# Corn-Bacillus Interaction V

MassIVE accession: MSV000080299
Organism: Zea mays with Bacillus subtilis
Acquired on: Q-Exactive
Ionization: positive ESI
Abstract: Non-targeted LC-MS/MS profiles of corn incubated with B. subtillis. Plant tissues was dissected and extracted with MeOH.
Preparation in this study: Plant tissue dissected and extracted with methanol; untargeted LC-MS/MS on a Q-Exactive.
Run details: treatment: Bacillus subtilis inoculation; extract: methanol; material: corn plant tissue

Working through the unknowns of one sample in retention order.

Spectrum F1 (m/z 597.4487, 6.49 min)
WEAK (0-10%) | 81.0701 [C6H9+], 83.0857 [C6H11+], 93.0704 [C7H9+], 95.0856 [C7H11+], 97.1013 [C7H13+], 107.0866 [C8H11+], 109.1023 [C8H13+], 111.1177 [C8H15+], 121.1025, 133.1026, 141.1291, 147.1187, 149.1339, 151.1138, 195.0990 [C9H16NaO3+], 299.2581 [C18H35O3+], 307.2318, 317.1741, 318.2113, 411.3694
STRONG (30-70%) | 317.2085 [C18H30NaO3+]
VERY STRONG (70-100%) | 597.4488 [C36H62NaO5+ precursor]
Assignment: Tentative composition C36H62NaO5+. Estimated probability 0.51.
Ranked candidates for C36H62O5 [M+Na]+: 0.18 CCCCCC=CCC=CCCCCCCCC(=O)OOOC(=O)CCCCCCCC=CCC=CCCCCC; 0.05 CCC=CCC=CCC(O)CCCCCCCCC(=O)OC(CC=CCC=CCC)CCCCCCCCC(=O)O; 0.77 none of these

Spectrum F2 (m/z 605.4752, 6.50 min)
WEAK (0-10%) | 81.0699 [C6H9+], 95.0854, 235.1303 [C12H20NaO3+], 249.1457 [C13H22NaO3+], 350.2382
STRONG (30-70%) | 349.2349 [C19H34NaO4+]
VERY STRONG (70-100%) | 605.4749 [C35H66NaO6+ precursor]
Assignment: C35H66NaO6+; most likely C35H66O6 as [M+Na]+. No structure assigned. Estimated probability 0.87.

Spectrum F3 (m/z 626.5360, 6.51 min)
MEDIUM (10-30%) | 83.0857 [C6H11+], 93.0699 [C7H9+], 95.0855 [C7H11+], 107.0854 [C8H11+], 109.1011 [C8H13+], 111.0804 [C7H11O+], 121.1013 [C9H13+], 133.1010 [C10H13+], 135.1169 [C10H15+], 149.0597 [C9H9O2+], 159.1169 [C12H15+], 165.1273 [C11H17O+], 177.1274 [C12H17O+], 196.1411, 213.1517 [C15H19N+•], 265.2525 [C18H33O+], 278.2187, 295.1171, 309.2419 [C19H33O3+], 347.2199, 447.3454
STRONG (30-70%) | 81.0700 [C6H9+], 149.1325 [C11H17+], 221.0443, 227.1642 [C13H23O3+], 239.0549
VERY STRONG (70-100%) | 195.1379 [C12H19O2+], 277.2158 [C18H29O2+]
Assignment: C37H72NO6+; most likely C37H68O6 as [M+NH4]+. No structure assigned. Estimated probability 0.75.

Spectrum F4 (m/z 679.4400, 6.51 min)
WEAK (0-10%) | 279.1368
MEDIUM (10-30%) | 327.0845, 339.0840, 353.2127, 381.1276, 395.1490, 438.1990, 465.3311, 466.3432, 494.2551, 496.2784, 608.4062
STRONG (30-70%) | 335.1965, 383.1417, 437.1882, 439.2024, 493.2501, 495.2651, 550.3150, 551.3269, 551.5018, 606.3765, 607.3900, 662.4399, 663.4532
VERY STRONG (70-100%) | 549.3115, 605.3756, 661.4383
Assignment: No formula scored well. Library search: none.

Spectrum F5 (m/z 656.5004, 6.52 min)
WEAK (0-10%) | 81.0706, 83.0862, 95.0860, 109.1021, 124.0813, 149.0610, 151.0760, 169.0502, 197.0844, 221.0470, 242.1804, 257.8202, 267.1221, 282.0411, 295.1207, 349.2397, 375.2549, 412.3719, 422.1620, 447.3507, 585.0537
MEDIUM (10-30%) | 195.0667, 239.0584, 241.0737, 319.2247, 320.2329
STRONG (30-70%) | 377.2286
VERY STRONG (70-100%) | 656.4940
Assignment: By mass alone: 109.1021 C8H13+, 95.0860 C7H11+, 83.0862 C6H11+, 81.0706 C6H9+. No formula scored well. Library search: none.

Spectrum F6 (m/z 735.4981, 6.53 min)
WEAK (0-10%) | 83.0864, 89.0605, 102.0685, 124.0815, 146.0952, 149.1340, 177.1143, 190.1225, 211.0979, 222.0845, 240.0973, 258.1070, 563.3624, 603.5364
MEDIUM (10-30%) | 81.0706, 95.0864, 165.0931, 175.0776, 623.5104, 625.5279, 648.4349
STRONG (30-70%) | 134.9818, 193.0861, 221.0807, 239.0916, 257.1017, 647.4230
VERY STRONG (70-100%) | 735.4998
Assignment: By mass alone: 95.0864 C7H11+, 89.0605 C4H9O2+, 83.0864 C6H11+, 81.0706 C6H9+. No formula scored well. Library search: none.

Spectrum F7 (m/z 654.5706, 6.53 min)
WEAK (0-10%) | 195.1396, 295.1195, 448.3561
MEDIUM (10-30%) | 93.0709 [C7H9+], 111.0812 [C7H11O+], 133.0868, 135.1180 [C10H15+], 149.0614, 149.1342, 151.1128 [C10H15O+], 159.1184, 165.1295, 221.0481, 278.2229 [C18H30O2+•], 295.2297 [C21H29N+•], 309.2466 [C22H31N+•], 411.3696, 447.3519
STRONG (30-70%) | 81.0701 [C6H9+], 95.0856 [C7H11+], 109.1022 [C8H13+], 121.1025, 239.0583, 265.2562, 307.2307 [C22H29N+•], 375.2568
VERY STRONG (70-100%) | 277.2159 [C18H29O2+], 319.2240
Assignment: Tentative composition C39H76NO6+. A better scan would help confirm this. Estimated probability 0.54.

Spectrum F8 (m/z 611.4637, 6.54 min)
WEAK (0-10%) | 81.0709 [C6H9+], 95.0864 [C7H11+], 107.0864 [C8H11+], 109.1024 [C8H13+], 119.0866, 121.1023 [C9H13+], 123.1179 [C9H15+], 149.1342, 173.1192, 281.2977, 282.2834, 283.2863, 299.3078, 307.1940, 309.3276, 310.3149, 311.3179, 313.2746 [C19H37O3+], 317.2121 [C20H29O3+], 318.2147, 327.3407, 331.1880, 332.2325, 339.2948, 392.0423, 577.5225
MEDIUM (10-30%) | 331.2235 [C19H32NaO3+]
VERY STRONG (70-100%) | 611.4648 [C37H64NaO5+ precursor]
Assignment: Tentative composition C37H64NaO5+. Estimated probability 0.68.

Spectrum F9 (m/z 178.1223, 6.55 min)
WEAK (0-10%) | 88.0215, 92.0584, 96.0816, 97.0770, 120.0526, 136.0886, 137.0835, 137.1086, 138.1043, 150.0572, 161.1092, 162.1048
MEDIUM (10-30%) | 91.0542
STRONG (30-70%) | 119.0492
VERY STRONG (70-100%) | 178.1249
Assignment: Precursor loses C3H9N to 119.0492. Formula candidates: C11H16NO+ 0.72. If right, neutral C11H15NO, [M+H]+. Under C11H16NO+: fragments: 119.0492 C8H7O+, 91.0542 C7H7+. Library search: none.

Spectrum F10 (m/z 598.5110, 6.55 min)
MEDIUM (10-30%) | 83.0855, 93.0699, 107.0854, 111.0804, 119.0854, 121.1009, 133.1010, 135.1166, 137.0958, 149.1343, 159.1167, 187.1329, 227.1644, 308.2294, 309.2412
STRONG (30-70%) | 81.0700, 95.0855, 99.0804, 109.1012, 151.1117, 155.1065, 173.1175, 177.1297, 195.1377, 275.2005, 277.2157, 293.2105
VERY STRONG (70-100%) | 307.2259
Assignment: By mass alone: 159.1167 C12H15+, 135.1166 C10H15+, 133.1010 C10H13+, 121.1009 C9H13+, 119.0854 C9H11+, 109.1012 C8H13+, 107.0854 C8H11+, 95.0855 C7H11+, 93.0699 C7H9+, 83.0855 C6H11+, 81.0700 C6H9+. No formula scored well. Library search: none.

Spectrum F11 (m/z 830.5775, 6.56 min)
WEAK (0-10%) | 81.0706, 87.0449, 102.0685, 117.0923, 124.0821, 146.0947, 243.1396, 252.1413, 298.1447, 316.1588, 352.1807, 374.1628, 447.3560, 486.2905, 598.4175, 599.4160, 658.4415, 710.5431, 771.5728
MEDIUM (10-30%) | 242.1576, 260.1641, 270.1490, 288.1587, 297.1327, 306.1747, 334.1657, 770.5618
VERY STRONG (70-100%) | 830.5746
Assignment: By mass alone: 87.0449 C4H7O2+, 81.0706 C6H9+. No formula scored well. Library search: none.

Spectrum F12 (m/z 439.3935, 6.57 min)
MEDIUM (10-30%) | 93.0708 [C7H9+], 97.1020 [C7H13+], 133.1025, 175.1502, 177.1655, 189.1662, 191.1823, 205.1971, 219.2126, 231.2124 [C17H27+]
STRONG (30-70%) | 105.0710 [C8H9+], 107.0855 [C8H11+], 111.0816 [C7H11O+], 119.0870, 121.1014 [C9H13+], 123.1167 [C9H15+], 135.1168 [C10H15+], 147.1172 [C11H15+], 159.1189, 161.1348, 163.1484 [C12H19+], 203.1828, 217.1986, 439.3931 [C31H51O+ precursor]
VERY STRONG (70-100%) | 81.0701 [C6H9+], 95.0855 [C7H11+], 109.1012 [C8H13+], 149.1328 [C11H17+]
Assignment: Tentative composition C31H51O+. Estimated probability 0.82.

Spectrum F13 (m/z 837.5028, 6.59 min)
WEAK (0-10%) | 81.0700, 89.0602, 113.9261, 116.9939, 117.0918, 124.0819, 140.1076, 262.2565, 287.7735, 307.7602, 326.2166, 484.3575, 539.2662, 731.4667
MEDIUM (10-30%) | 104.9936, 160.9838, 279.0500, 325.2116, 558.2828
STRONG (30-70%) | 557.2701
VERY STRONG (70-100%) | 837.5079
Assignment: By mass alone: 117.0918 C6H13O2+, 89.0602 C4H9O2+. No formula scored well. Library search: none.

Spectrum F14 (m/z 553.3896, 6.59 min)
WEAK (0-10%) | 81.0700, 263.1978 [C15H28NaO2+], 279.2313, 315.1775
MEDIUM (10-30%) | 314.1832
STRONG (30-70%) | 553.3894 [C30H58NaO5S+ precursor]
VERY STRONG (70-100%) | 313.1801 [C15H30NaO3S+]
Assignment: C30H58NaO5S+; most likely C30H58O5S as [M+Na]+. No structure assigned. Estimated probability 0.71.
Ranked candidates for C30H58O5S [M+Na]+: 0.37 Didodecyl 3,3'-sulphinylbispropionate, CCCCCCCCCCCCOC(=O)CC[S+]([O-])CCC(=O)OCCCCCCCCCCCC; 0.63 none of these

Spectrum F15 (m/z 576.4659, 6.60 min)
WEAK (0-10%) | 77.0058, 83.0857 [C6H11+], 111.1168 [C8H15+], 123.0110 [C3H7O3S+], 273.1879 [C15H29O2S+], 291.1980 [C15H31O3S+], 319.2239, 447.3462, 531.4078 [C30H59O5S+ (loss of C2H7N)], 532.4127
MEDIUM (10-30%) | 85.1013 [C6H13+], 97.1012 [C7H13+], 345.2094
STRONG (30-70%) | 576.4678 [C32H66NO5S+ precursor]
VERY STRONG (70-100%) | 105.0005 [C3H5O2S+]
Assignment: C32H66NO5S+; most likely C32H62O5S as [M+NH4]+. No structure assigned. Estimated probability 0.81.
Ranked candidates for C32H62O5S [M+NH4]+: 0.19 CCCCCCCCCCCCCCOC(=O)CCS(=O)CCC(=O)OCCCCCCCCCCCC (in silico); 0.81 none of these

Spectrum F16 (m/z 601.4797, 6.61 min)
WEAK (0-10%) | 81.0700 [C6H9+], 95.0864 [C7H11+], 109.1011 [C8H13+], 111.0811 [C7H11O+], 121.1026, 149.1335 [C11H17+], 277.2153, 308.2996, 319.1891, 320.2280, 321.1848, 323.2002, 325.2108, 557.5023
MEDIUM (10-30%) | 319.2240 [C18H32NaO3+]
VERY STRONG (70-100%) | 601.4797 [C36H66NaO5+ precursor]
Assignment: Tentative composition C36H66NaO5+. Estimated probability 0.71.
Ranked candidates for C36H66O5 [M+Na]+: 0.06 CCCCCCC(O)CC=CCCCCCCCC(=O)OC(=O)CCCCCCCC=CCC(O)CCCCCC; 0.94 none of these

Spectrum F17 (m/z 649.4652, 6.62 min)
WEAK (0-10%) | 81.0701 [C6H9+], 83.0864 [C6H11+], 93.0708 [C7H9+], 95.0855 [C7H11+], 109.1024 [C8H13+], 139.0753 [C8H11O2+], 149.0616, 167.0703 [C9H11O3+], 177.0572, 185.0810 [C9H13O4+], 195.0650 [C10H11O4+], 214.0792, 286.1429 [C14H22O6+•], 337.2739, 353.2751, 365.1938 [C18H30NaO6+], 378.2333, 425.2163 [C20H34NaO8+], 447.3559, 477.3185 [C26H46NaO6+], 538.3417, 582.4854, 589.4428 [C34H62NaO6+ (loss of C2H4O2)], 590.4496, 615.4996
MEDIUM (10-30%) | 537.3385 [C28H50NaO8+]
STRONG (30-70%) | 213.0758 [C10H13O5+]
VERY STRONG (70-100%) | 649.4650 [C36H66NaO8+ precursor]
Assignment: C36H66NaO8+; most likely C36H66O8 as [M+Na]+. No structure assigned. A better scan would help confirm this. Estimated probability 0.85.

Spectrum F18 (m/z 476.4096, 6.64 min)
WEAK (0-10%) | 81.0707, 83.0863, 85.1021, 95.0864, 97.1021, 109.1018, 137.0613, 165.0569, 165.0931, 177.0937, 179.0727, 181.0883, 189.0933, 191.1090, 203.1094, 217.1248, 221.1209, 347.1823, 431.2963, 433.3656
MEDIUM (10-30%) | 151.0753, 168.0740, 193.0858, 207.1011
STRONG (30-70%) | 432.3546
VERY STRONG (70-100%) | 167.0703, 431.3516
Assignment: Precursor loses C2H7N to 431.3516. By mass alone: 109.1018 C8H13+, 97.1021 C7H13+, 95.0864 C7H11+, 85.1021 C6H13+, 83.0863 C6H11+, 81.0707 C6H9+. No formula scored well. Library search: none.

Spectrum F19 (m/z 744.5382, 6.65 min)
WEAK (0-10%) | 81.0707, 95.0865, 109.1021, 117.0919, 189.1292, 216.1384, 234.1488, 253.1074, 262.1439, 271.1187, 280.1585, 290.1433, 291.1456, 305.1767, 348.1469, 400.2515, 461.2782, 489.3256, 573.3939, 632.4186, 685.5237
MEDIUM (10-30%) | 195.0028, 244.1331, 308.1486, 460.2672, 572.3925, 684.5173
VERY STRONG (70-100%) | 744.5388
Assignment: Precursor loses C2H4O2 to 684.5173. By mass alone: 117.0919 C6H13O2+, 109.1021 C8H13+, 95.0865 C7H11+, 81.0707 C6H9+. No formula scored well. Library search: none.
